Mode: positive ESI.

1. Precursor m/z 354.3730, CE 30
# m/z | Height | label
187.353 | 45 | 
100.112 | 999 | C6H14N+
61.304 | 47 | 
Tentative composition C23H48NO+. This scan alone may not settle the call. Estimated probability 0.86. Observed at 484 s.

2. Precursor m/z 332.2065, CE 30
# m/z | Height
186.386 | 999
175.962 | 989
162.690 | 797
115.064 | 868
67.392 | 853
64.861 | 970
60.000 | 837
Tentative composition C16H30NO6+. This scan alone may not settle the call. Much of the strong signal is not assigned to this ion. Observed at 484 s.

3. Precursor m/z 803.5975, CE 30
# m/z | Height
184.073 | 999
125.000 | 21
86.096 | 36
Likely the lipid PC 36:2;O (C44H84NO9P, [M+H]+). What was isolated is the M+1 isotope of that ion. Estimated probability 0.79. The spectrum may be mixed. Observed at 484 s.

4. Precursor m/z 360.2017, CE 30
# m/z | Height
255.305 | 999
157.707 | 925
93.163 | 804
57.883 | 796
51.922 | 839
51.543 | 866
Tentative composition C17H30NO7+. Another ion of the same compound would help confirm this. Much of the strong signal is not assigned to this ion. Observed at 484 s.

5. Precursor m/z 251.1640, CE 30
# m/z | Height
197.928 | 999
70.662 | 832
Tentative composition C15H23O3+. This scan alone may not settle the call. Much of the strong signal is not assigned to this ion. Observed at 484 s.

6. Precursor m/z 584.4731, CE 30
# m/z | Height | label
554.003 | 539 | 
240.779 | 565 | 
223.264 | 450 | 
133.086 | 999 | C6H13O3+
89.060 | 767 | C4H9O2+
Ion C30H66NO9+, likely [M+NH4]+ of C30H62O9; structure open. Estimated probability 0.72. Observed at 484 s.
Possible structures for C30H62O9 [M+NH4]+ (probability): 0.34 CCCCCCCCCCCCCCOCCOCCOCCOCCOCCOCCOCCOCCO | 0.66 something else

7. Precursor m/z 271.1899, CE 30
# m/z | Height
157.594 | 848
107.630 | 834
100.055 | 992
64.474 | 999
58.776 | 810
Tentative composition C15H27O4+. Another ion of the same compound would help confirm this. Much of the strong signal is not assigned to this ion. The spectrum may be mixed. Observed at 484 s.

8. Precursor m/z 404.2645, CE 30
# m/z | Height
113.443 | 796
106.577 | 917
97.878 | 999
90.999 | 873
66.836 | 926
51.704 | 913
Tentative composition C20H38NO7+. Another ion of the same compound would help confirm this. Much of the strong signal is not assigned to this ion. Observed at 484 s.

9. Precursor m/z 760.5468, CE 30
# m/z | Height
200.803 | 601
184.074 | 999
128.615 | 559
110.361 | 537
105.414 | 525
Tentative composition C41H79NO9P+. This scan alone may not settle the call. Much of the strong signal is not assigned to this ion. Observed at 484 s.

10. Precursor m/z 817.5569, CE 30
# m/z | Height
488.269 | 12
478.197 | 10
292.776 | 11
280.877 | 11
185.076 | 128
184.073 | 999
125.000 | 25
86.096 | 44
Tentative composition C47H79NO8P+. Observed at 485 s.

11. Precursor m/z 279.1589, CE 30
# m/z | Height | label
149.023 | 999 | C8H5O3+
108.617 | 118 | 
85.665 | 107 | 
51.789 | 109 | 
Ion formula C16H23O4+; adduct and structure open. This scan alone may not settle the call. Estimated probability 0.98. Observed at 485 s.
Possible structures for C16H22O4 [M+H]+ (probability): 0.29 Dibutyl phthalate, CCCCOC(=O)c1ccccc1C(=O)OCCCC | 0.07 Diisobutyl phthalate, CC(C)COC(=O)c1ccccc1C(=O)OCC(C)C | 0.05 Octyl hydrogen phthalate, CCCCCCCCOC(=O)c1ccccc1C(=O)O | 0.59 something else

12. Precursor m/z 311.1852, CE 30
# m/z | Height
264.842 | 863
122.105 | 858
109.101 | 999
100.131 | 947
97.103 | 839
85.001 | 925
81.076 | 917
Tentative composition C17H27O5+. Another ion of the same compound would help confirm this. Much of the strong signal is not assigned to this ion. The spectrum may be mixed. Observed at 486 s.

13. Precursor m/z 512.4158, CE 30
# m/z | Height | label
354.165 | 566 | 
264.201 | 539 | 
133.086 | 983 | C6H13O3+
131.042 | 517 | 
89.060 | 999 | C4H9O2+
Ion C26H58NO8+, likely [M+NH4]+ of C26H54O8; structure open. Estimated probability 0.72. Observed at 486 s.
Possible structures for C26H54O8 [M+NH4]+ (probability): 0.26 Dodecylheptaglycol, CCCCCCCCCCCCOCCOCCOCCOCCOCCOCCOCCO | 0.08 CCCCCCOCCOCCOCCOCCOCCOCCOCCOCCCCCC | 0.06 CCCCCCCOCCOCCOCCOCCOCCOCCOCCOCCCCC | 0.60 something else

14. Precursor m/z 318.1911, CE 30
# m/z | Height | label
257.963 | 370 | 
141.667 | 489 | 
99.043 | 472 | C5H7O2+
97.065 | 999 | C6H9O+
Tentative composition C15H28NO6+. Estimated probability 0.89. Observed at 487 s.

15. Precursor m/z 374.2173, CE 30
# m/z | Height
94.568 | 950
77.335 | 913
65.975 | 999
Tentative composition C18H32NO7+. This scan alone may not settle the call. Much of the strong signal is not assigned to this ion. The spectrum may be mixed. Observed at 487 s.

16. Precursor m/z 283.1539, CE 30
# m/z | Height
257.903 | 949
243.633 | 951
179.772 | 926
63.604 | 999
Ion formula C15H23O5+; adduct and structure open. This scan alone may not settle the call. Much of the strong signal is not assigned to this ion. Observed at 487 s.

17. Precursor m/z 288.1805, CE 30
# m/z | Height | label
106.086 | 999 | C4H12NO2+
105.011 | 204 | 
88.076 | 306 | C4H10NO+
79.565 | 202 | 
77.216 | 210 | 
67.580 | 201 | 
66.151 | 201 | 
50.296 | 210 | 
Tentative composition C14H26NO5+. Estimated probability 0.82. Observed at 487 s.

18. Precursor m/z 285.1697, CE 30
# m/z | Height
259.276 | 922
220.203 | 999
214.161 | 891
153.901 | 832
Tentative composition C15H25O5+. Another ion of the same compound would help confirm this. Much of the strong signal is not assigned to this ion. Observed at 487 s.

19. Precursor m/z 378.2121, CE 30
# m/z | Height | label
258.046 | 686 | 
101.059 | 554 | C5H9O2+
99.044 | 999 | C5H7O2+
97.065 | 712 | C6H9O+
Tentative composition C17H32NO8+. This scan alone may not settle the call. Estimated probability 0.87. Observed at 488 s.

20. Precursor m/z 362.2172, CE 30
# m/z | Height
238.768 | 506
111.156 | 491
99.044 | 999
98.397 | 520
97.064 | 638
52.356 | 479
Tentative composition C17H32NO7+. Much of the strong signal is not assigned to this ion. Observed at 488 s.

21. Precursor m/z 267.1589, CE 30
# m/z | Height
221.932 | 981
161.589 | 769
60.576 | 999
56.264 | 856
Tentative composition C15H23O4+. This scan alone may not settle the call. Much of the strong signal is not assigned to this ion. Observed at 488 s.

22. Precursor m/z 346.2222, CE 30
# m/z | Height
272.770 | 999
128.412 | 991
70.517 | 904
Tentative composition C17H32NO6+. This scan alone may not settle the call. Much of the strong signal is not assigned to this ion. Observed at 488 s.

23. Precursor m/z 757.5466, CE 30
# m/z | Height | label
517.223 | 23 | 
246.987 | 21 | 
190.924 | 22 | 
187.082 | 31 | 
186.077 | 288 | 
185.076 | 319 | 
184.073 | 999 | C5H15NO4P+
164.919 | 26 | 
124.999 | 36 | 
86.097 | 31 | 
Tentative composition C41H78N2O8P+. Another ion of the same compound would help confirm this. Estimated probability 0.80. Observed at 488 s.

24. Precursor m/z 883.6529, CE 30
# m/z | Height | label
549.669 | 62 | 
524.313 | 132 | C28H47NO6P+
334.864 | 56 | 
301.014 | 75 | 
184.073 | 999 | C5H15NO4P+
Tentative composition C49H92N2O9P+. Observed at 488 s.

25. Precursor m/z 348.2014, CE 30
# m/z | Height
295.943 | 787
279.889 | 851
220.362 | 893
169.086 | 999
Tentative composition C16H30NO7+. Another ion of the same compound would help confirm this. Much of the strong signal is not assigned to this ion. Observed at 489 s.

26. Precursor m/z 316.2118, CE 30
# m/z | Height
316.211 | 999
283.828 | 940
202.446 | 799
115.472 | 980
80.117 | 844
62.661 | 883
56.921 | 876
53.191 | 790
Ion formula C16H30NO5+; adduct and structure open. This scan alone may not settle the call. Much of the strong signal is not assigned to this ion. Observed at 489 s.

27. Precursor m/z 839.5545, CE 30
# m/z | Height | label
624.496 | 136 | 
623.501 | 34 | 
340.295 | 43 | 
222.090 | 33 | 
184.073 | 999 | C5H15NO4P+
102.055 | 71 | C4H8NO2+
Tentative composition C45H80N2O10P+. Another ion of the same compound would help confirm this. Estimated probability 0.68. Observed at 489 s.

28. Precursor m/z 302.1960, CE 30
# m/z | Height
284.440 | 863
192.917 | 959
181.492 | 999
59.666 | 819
Tentative composition C15H28NO5+. This scan alone may not settle the call. Much of the strong signal is not assigned to this ion. Observed at 489 s.

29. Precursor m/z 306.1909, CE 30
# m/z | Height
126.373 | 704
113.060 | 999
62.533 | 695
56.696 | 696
Tentative composition C14H28NO6+. This scan alone may not settle the call. Much of the strong signal is not assigned to this ion. Observed at 489 s.

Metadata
Organism or sample type: Caenorhabditis elegans
Mass spectrometer: Thermo Orbitrap ID-X Tribrid
Study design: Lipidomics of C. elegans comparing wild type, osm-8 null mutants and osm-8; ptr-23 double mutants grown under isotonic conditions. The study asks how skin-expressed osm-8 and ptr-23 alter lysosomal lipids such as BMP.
Method: positive mode lipidomics, C18
Medium: NGM plates with OP50, 51 mM NaCl
Material: whole worms (day 1 adults)
Genotype: wild type
Time: day 1 adult
Data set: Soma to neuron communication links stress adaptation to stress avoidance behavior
